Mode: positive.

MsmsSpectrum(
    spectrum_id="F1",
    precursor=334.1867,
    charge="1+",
    peaks={97.065: (27, "C6H9O+"), 99.044: (29, "C5H7O2+"), 101.060: (14, "C5H9O2+"), 108.109: 7, 109.065: (10, "C7H9O+"), 113.060: (22, "C6H9O2+"), 115.076: (25, "C6H11O2+"), 123.080: (12, "C8H11O+"), 131.070: (11, "C6H11O3+"), 138.101: 7, 164.121: 7, 165.815: 7, 169.087: (22, "C9H13O3+ (C6H15NO4 lost)"), 178.206: 7, 215.128: (100, "C11H19O4+ (C4H9NO3 lost)"), 241.273: 13, 316.197: 14, 334.188: (60, "precursor")}
)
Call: Ion formula probably C15H28NO7+. This spectrum alone may not be enough to confirm it. Retention time: 21.4 min.

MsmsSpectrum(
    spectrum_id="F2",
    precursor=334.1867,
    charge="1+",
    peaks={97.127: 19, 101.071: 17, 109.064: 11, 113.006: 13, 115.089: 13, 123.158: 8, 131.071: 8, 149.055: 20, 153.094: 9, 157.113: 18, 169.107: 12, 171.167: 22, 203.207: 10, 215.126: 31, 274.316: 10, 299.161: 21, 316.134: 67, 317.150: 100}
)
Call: Ion formula probably C15H28NO7+. A better scan would help confirm this. Retention time: 21.4 min.

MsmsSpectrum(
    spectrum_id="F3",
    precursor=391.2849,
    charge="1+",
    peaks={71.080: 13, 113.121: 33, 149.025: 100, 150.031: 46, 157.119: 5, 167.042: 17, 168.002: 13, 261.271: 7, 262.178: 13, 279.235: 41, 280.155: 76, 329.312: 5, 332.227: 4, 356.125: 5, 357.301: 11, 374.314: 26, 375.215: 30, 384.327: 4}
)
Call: Ion formula probably C24H39O4+. Some main peaks are unassigned, so the spectrum may be mixed. Retention time: 21.5 min.

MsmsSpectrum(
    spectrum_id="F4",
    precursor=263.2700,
    peaks={104.993: 9, 132.139: (100, "C7H18NO+ (C7H17NO lost)")}
)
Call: Ion formula probably C14H35N2O2+. Retention time: 21.5 min.

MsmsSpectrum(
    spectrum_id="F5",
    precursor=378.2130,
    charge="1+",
    peaks={97.065: (76, "C6H9O+"), 99.044: (100, "C5H7O2+"), 101.060: (58, "C5H9O2+"), 113.060: (58, "C6H9O2+"), 115.076: (45, "C6H11O2+"), 121.102: 23, 123.081: (45, "C8H11O+"), 129.171: 23, 131.070: (26, "C6H11O3+"), 141.092: (40, "C8H13O2+"), 183.835: 22, 202.860: 23, 257.993: 33, 276.008: 42, 288.733: 28, 334.662: 26, 360.112: 38, 360.230: 35}
)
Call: Ion formula probably C17H32NO8+. Retention time: 21.5 min.

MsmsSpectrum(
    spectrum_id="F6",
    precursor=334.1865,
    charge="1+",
    peaks={91.054: (9, "C7H7+"), 95.086: (9, "C7H11+"), 97.065: (32, "C6H9O+"), 99.044: (34, "C5H7O2+"), 101.060: (21, "C5H9O2+"), 104.992: 10, 109.065: (13, "C7H9O+"), 113.060: (14, "C6H9O2+"), 115.076: (23, "C6H11O2+"), 123.081: (12, "C8H11O+"), 131.070: (18, "C6H11O3+"), 169.087: (21, "C9H13O3+ (C6H15NO4 lost)"), 215.128: (100, "C11H19O4+ (C4H9NO3 lost)"), 241.271: 16, 275.173: 9, 316.194: 15, 316.223: 11, 334.188: (64, "precursor")}
)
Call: Ion formula probably C15H28NO7+. A better scan would help confirm this. Retention time: 21.6 min.

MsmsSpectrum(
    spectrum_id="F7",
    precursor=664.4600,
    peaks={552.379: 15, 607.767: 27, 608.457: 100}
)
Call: Ion formula probably C42H64O4P+. The selected precursor is its M+1 isotope peak. Retention time: 21.6 min.

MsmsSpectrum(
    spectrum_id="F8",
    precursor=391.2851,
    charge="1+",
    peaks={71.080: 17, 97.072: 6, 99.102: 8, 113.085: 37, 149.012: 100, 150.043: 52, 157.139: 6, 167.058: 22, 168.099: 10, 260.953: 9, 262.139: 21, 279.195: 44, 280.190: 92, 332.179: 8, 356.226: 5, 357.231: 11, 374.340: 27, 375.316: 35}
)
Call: Composition C24H39O4+; not identified further. A better scan would help confirm this. Some main peaks are unassigned, so the spectrum may be mixed. Retention time: 21.7 min.

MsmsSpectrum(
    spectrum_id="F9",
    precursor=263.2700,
    peaks={104.992: 9, 132.139: (100, "C7H18NO+ (C7H17NO lost)")}
)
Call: Ion formula probably C14H35N2O2+. Retention time: 21.7 min.

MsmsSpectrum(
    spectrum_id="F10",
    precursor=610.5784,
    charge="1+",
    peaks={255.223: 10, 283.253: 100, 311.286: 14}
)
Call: Ion formula probably C38H76NO4+. A better scan would help confirm this. Retention time: 21.7 min.

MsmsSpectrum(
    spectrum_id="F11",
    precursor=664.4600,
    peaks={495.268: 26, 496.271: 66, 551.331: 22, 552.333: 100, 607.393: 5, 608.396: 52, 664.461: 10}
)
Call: Ion formula probably C42H64O4P+. The selected precursor is its M+1 isotope peak. Retention time: 21.7 min.

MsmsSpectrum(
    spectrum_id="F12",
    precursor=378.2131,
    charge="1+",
    peaks={95.086: (38, "C7H11+"), 97.065: (59, "C6H9O+"), 99.044: (100, "C5H7O2+"), 101.060: (63, "C5H9O2+"), 111.080: (27, "C7H11O+"), 113.060: (29, "C6H9O2+"), 115.075: (44, "C6H11O2+"), 117.067: 22, 123.081: (40, "C8H11O+"), 131.071: (39, "C6H11O3+"), 141.092: (49, "C8H13O2+"), 153.079: (25, "C8H11NO2+•"), 157.087: 24, 227.233: 20, 245.839: 19, 257.997: 32, 360.113: 30}
)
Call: Ion formula probably C17H32NO8+. This spectrum alone may not be enough to confirm it. Retention time: 21.7 min.

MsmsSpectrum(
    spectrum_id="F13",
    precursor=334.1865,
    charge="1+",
    peaks={91.054: (17, "C7H7+"), 93.911: 11, 97.065: (46, "C6H9O+"), 99.044: (47, "C5H7O2+"), 101.060: (23, "C5H9O2+"), 109.102: (13, "C8H13+"), 113.060: (35, "C6H9O2+"), 115.075: (24, "C6H11O2+"), 123.081: (18, "C8H11O+"), 131.025: 12, 131.071: (24, "C6H11O3+"), 132.934: 10, 157.086: (16, "C8H13O3+ (C7H15NO4 lost)"), 169.086: (28, "C9H13O3+ (C6H15NO4 lost)"), 215.129: (100, "C11H19O4+ (C4H9NO3 lost)"), 240.268: 12, 241.271: 25, 316.188: 18}
)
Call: Ion formula probably C15H28NO7+. A better scan would help confirm this. Retention time: 21.8 min.

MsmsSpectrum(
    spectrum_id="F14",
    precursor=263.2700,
    peaks={104.992: 9, 132.139: (100, "C7H18NO+ (C7H17NO lost)")}
)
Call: Ion formula probably C14H35N2O2+. Retention time: 21.8 min.

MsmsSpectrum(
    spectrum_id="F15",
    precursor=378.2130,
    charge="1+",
    peaks={97.065: (88, "C6H9O+"), 99.044: (100, "C5H7O2+"), 101.059: (49, "C5H9O2+"), 109.101: (30, "C8H13+"), 111.081: (28, "C7H11O+"), 113.060: (28, "C6H9O2+"), 115.075: (35, "C6H11O2+"), 123.080: (33, "C8H11O+"), 128.957: 24, 141.091: (37, "C8H13O2+"), 142.099: 34, 208.883: 20, 263.008: 22, 311.888: 25, 318.018: 37, 322.153: 20, 360.279: 29, 375.722: 23}
)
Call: Ion formula probably C17H32NO8+. This spectrum alone may not be enough to confirm it. Retention time: 21.9 min.

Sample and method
Instrument: LTQ Velos ETD
Study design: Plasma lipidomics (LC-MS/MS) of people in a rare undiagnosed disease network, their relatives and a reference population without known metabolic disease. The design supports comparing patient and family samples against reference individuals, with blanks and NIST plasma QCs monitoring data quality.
Run type: blank
Method: LC-MS/MS lipidomics positive mode
Study: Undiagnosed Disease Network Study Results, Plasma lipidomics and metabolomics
